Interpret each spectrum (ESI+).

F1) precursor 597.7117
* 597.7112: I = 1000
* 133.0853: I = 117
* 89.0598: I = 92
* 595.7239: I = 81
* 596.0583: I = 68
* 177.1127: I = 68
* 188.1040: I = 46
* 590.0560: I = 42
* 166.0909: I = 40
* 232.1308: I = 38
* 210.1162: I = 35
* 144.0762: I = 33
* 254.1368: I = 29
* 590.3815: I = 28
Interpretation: Fragments with one fitting formula: 144.0762 C5H10N3O2+, 89.0598 C4H9O2+. Possible markers: 89.0598 (polyethylene glycol unit). No formula scored well. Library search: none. Retention 7.8 min.

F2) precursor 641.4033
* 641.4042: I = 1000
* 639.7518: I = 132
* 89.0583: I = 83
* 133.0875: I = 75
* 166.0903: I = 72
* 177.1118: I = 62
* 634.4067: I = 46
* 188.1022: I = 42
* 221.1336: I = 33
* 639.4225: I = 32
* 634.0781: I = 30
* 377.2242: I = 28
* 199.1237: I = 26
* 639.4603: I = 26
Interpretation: Ion formula probably C36H58NaO8+. This scan alone may not settle the call. Retention 7.7 min.

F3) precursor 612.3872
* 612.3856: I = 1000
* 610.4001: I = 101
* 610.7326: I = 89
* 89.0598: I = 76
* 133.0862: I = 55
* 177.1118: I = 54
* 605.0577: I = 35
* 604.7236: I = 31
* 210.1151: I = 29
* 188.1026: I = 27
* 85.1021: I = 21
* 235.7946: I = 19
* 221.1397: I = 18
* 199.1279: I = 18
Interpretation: Fragments with one fitting formula: 133.0862 C6H13O3+, 89.0598 C4H9O2+. Possible markers: 133.0862 (polyethylene glycol unit), 89.0598 (polyethylene glycol unit). No formula scored well. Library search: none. Retention 7.8 min.
